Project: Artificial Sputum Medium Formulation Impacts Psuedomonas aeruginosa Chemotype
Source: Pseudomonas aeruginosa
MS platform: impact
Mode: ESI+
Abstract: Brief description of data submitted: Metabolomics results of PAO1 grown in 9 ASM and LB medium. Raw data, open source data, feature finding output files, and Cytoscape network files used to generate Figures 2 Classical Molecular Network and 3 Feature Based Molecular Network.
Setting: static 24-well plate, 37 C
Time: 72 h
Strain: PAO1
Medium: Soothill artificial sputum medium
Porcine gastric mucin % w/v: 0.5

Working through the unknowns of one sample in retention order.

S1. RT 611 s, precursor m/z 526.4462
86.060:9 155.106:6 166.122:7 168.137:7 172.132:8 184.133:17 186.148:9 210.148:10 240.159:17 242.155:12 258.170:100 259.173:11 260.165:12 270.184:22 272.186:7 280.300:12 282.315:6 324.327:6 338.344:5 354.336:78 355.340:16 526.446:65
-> Tentative formulas, best first: C31H60NO5+ (score 0.76, explains 90%). If C31H60NO5+: assigned ions: 354.336 C22H44NO2+, 324.327 C21H42NO+, 282.315 C19H40N+, 280.300 C19H38N+, 270.184 C18H24NO+, 260.165 C16H22NO2+, 258.170 C13H24NO4+, 242.155 C16H20NO+, 240.159 C13H22NO3+, 210.148 C12H20NO2+, 186.148 C10H20NO2+, 184.133 C10H18NO2+, 172.132 C9H18NO2+, 168.137 C10H18NO+, 166.122 C10H16NO+, 155.106 C9H15O2+.

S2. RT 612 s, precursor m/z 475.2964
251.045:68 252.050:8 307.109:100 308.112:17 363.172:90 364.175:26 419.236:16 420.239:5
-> Likely formula C28H43O4P ([M+H]+, ion C28H44O4P+). Likely class: Organic phosphoric acids and derivatives. Confidence 0.89.
Structure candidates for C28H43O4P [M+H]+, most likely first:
- 30% bis(2,4-ditert-butylphenyl) hydrogen phosphate, CC(C)(C)c1ccc(OP(=O)(O)Oc2ccc(C(C)(C)C)cc2C(C)(C)C)c(C(C)(C)C)c1
- 7% bis(2,6-ditert-butylphenyl) hydrogen phosphate, CC(C)(C)c1cccc(C(C)(C)C)c1OP(=O)(O)Oc1c(C(C)(C)C)cccc1C(C)(C)C
- 4% CC(C)(C)CC(C)(C)c1ccc(OP(=O)(O)Oc2ccc(C(C)(C)CC(C)(C)C)cc2)cc1
- 3% bis(3,5-ditert-butylphenyl) hydrogen phosphate, CC(C)(C)c1cc(OP(=O)(O)Oc2cc(C(C)(C)C)cc(C(C)(C)C)c2)cc(C(C)(C)C)c1
- 56% other
Peak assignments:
- 251.045: C12H12O4P+
- 307.109: C16H20O4P+
- 363.172: C20H28O4P+

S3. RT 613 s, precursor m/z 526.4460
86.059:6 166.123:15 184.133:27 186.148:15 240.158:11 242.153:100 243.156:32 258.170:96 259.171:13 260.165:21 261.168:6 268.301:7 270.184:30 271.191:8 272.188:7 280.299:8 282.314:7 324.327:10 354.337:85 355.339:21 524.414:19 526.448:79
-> Tentative formulas, best first: C31H60NO5+ (score 0.66, explains 78%). If C31H60NO5+: fragments: 354.337 C22H44NO2+, 324.327 C21H42NO+, 282.314 C19H40N+, 280.299 C19H38N+, 271.191 C15H27O4+, 270.184 C18H24NO+, 268.301 C18H38N+, 260.165 C16H22NO2+, 258.170 C13H24NO4+, 242.153 C16H20NO+, 240.158 C13H22NO3+, 186.148 C10H20NO2+, 184.133 C10H18NO2+, 166.123 C10H16NO+.

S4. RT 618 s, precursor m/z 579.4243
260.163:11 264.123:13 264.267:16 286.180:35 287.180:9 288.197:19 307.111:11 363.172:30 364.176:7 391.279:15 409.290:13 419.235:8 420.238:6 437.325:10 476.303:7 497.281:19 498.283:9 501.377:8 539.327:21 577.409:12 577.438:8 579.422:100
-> Losses from the precursor: C6H6 to 501.377.

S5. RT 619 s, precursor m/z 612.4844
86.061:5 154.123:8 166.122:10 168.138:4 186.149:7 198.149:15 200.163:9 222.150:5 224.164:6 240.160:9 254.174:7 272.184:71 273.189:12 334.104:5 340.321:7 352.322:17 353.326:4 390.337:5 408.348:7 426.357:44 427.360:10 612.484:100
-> By mass alone: 168.138 C10H18NO+, 154.123 C9H16NO+, 86.061 C4H8NO+.

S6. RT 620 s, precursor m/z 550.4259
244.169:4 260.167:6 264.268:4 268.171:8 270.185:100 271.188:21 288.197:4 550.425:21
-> Best ion formula, uncertain: C36H56NO3+. Confidence 0.53.
Structure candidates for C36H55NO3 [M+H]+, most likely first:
- 11% CCCCCC=CCC=CCCCCCCCC(=O)OCCCCCCCCCc1cc(=O)c2ccccc2[nH]1 (in silico)
- 89% other
Peak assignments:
- 244.169: C16H22NO+
- 264.268: C18H34N+
- 268.171: C18H22NO+
- 270.185: C18H24NO+
- 288.197: C18H26NO2+
- 550.425: precursor

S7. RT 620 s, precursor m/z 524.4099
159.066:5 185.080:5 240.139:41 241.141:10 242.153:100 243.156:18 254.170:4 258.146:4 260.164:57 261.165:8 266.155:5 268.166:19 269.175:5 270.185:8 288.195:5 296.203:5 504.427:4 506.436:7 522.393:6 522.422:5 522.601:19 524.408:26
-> Likely formula C34H53NO3 ([M+H]+, ion C34H54NO3+). A better scan would help confirm this. Confidence 0.82.
Peak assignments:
- 240.139: C16H18NO+
- 242.153: C16H20NO+
- 260.164: C16H22NO2+
- 266.155: C18H20NO+
- 270.185: C18H24NO+
- 288.195: C18H26NO2+
- 524.408: precursor

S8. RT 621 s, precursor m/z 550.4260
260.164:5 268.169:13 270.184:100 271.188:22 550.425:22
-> Best ion formula, uncertain: C36H56NO3+. Confidence 0.53.
Structure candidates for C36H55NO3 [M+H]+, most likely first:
- 11% CCCCCC=CCC=CCCCCCCCC(=O)OCCCCCCCCCc1cc(=O)c2ccccc2[nH]1 (in silico)
- 89% other
Peak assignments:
- 260.164: C16H22NO2+
- 268.169: C18H22NO+
- 270.184: C18H24NO+
- 550.425: precursor

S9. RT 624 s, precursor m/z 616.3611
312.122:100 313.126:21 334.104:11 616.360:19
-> Tentative formulas, best first: C31H55NO9P+ (score 0.19, explains 96%).

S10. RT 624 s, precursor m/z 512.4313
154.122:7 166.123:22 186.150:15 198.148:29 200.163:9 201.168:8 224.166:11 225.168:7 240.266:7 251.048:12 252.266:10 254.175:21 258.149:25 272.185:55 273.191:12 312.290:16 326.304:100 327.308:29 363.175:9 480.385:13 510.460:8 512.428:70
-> Tentative formulas, best first: C30H58NO5+ (score 0.32, explains 64%). By mass alone: 166.123 C10H16NO+.

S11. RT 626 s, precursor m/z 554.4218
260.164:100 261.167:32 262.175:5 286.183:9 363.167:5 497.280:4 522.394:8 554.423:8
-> Tentative formulas, best first: C32H60NO4S+ (score 0.10, explains 74%).

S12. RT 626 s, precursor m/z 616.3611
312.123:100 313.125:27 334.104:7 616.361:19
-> Tentative formulas, best first: C31H55NO9P+ (score 0.14, explains 76%).

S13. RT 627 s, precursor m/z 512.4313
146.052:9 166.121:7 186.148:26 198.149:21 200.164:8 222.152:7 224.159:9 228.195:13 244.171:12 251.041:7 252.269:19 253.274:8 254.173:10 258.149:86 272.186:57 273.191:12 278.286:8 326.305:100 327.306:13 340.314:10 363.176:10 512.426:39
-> Tentative formulas, best first: C30H58NO5+ (score 0.42, explains 64%).

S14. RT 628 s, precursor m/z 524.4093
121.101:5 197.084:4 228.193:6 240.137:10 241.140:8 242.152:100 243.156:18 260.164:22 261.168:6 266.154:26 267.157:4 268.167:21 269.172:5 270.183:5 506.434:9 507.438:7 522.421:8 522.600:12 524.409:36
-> Best ion formula, uncertain: C34H54NO3+. A better scan would help confirm this. Confidence 0.82.
Structure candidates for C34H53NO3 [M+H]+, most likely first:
- 13% CCCCCCCCC=CCCCCCCCC(=O)OCCCCCCCc1cc(=O)c2ccccc2[nH]1 (in silico)
- 87% other
Peak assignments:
- 121.101: C9H13+
- 240.137: C16H18NO+
- 242.152: C16H20NO+
- 260.164: C16H22NO2+
- 266.154: C18H20NO+
- 268.167: C18H22NO+
- 270.183: C18H24NO+
- 524.409: precursor

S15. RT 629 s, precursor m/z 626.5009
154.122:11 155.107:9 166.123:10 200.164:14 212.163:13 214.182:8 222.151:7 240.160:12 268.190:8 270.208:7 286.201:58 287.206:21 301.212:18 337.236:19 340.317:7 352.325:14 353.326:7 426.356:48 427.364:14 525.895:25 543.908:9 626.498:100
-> By mass alone: 166.123 C10H16NO+, 155.107 C9H15O2+.

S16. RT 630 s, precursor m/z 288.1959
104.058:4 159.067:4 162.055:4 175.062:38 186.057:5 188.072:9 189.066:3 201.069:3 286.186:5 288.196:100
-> Ion formula C18H26NO2+; adduct and structure open. A better scan would help confirm this. Confidence 0.94.
Peak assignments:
- 159.067: C10H9NO+•
- 162.055: C9H8NO2+
- 175.062: C10H9NO2+•
- 288.196: precursor

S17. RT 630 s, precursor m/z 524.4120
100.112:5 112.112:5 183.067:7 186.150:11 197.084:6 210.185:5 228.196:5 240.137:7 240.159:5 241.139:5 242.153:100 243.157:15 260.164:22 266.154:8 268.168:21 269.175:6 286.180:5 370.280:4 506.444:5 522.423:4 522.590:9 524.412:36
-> Best ion formula, uncertain: C34H54NO3+. A better scan would help confirm this. Confidence 0.78.
Structure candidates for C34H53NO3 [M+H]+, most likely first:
- 13% CCCCCCCCC=CCCCCCCCC(=O)OCCCCCCCc1cc(=O)c2ccccc2[nH]1 (in silico)
- 87% other
Peak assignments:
- 100.112: C6H14N+
- 112.112: C7H14N+
- 210.185: C13H24NO+
- 228.196: C13H26NO2+
- 240.137: C16H18NO+
- 240.159: C13H22NO3+
- 242.153: C16H20NO+
- 260.164: C16H22NO2+
- 266.154: C18H20NO+
- 268.168: C18H22NO+
- 286.180: C18H24NO2+
- 524.412: precursor

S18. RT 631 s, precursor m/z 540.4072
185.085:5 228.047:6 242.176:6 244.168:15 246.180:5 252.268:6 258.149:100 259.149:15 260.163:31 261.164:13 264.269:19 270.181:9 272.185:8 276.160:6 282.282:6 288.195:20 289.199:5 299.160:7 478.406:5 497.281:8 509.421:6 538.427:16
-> Tentative formulas, best first: C27H58NO9+ (score 0.19, explains 76%).

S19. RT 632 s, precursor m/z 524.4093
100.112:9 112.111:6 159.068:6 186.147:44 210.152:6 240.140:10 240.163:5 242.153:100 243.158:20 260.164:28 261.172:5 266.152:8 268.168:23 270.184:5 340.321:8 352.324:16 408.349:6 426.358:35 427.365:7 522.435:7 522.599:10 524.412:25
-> Likely formula C34H53NO3 ([M+H]+, ion C34H54NO3+). A better scan would help confirm this. Confidence 0.75.
Structure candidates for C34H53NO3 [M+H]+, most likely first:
- 15% CCCCCCCCC=CCCCCCCCC(=O)OCCCCCCCc1cc(=O)c2ccccc2[nH]1 (in silico)
- 85% other
Peak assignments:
- 100.112: C6H14N+
- 112.111: C7H14N+
- 186.147: C10H20NO2+
- 242.153: C16H20NO+
- 260.164: C16H22NO2+
- 266.152: C18H20NO+
- 268.168: C18H22NO+
- 270.184: C18H24NO+
- 340.321: C21H42NO2+
- 408.349: C25H46NO3+
- 524.412: precursor

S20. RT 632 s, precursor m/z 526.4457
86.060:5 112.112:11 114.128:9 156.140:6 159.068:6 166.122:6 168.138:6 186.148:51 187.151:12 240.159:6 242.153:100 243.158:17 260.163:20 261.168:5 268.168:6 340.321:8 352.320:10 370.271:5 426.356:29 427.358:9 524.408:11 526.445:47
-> Tentative formulas, best first: C31H60NO5+ (score 0.72, explains 88%). If C31H60NO5+: peaks explained: 426.356 C25H48NO4+, 352.320 C22H42NO2+, 340.321 C21H42NO2+, 260.163 C16H22NO2+, 242.153 C16H20NO+, 240.159 C13H22NO3+, 186.148 C10H20NO2+, 168.138 C10H18NO+, 166.122 C10H16NO+.

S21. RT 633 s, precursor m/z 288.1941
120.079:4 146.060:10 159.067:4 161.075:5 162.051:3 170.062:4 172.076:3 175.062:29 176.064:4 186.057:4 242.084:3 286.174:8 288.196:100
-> Ion formula C18H26NO2+; adduct and structure open. Likely class: Quinolines and derivatives. A better scan would help confirm this. Confidence 0.96.
Peak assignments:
- 146.060: C9H8NO+
- 159.067: C10H9NO+•
- 172.076: C11H10NO+
- 175.062: C10H9NO2+•
- 288.196: precursor

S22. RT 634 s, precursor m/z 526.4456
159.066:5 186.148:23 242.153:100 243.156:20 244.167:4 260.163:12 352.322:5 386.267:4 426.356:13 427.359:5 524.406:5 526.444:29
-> Tentative formulas, best first: C31H60NO5+ (score 0.61, explains 73%). If C31H60NO5+: main product ions: 426.356 C25H48NO4+, 352.322 C22H42NO2+, 260.163 C16H22NO2+, 244.167 C16H22NO+, 242.153 C16H20NO+, 186.148 C10H20NO2+.
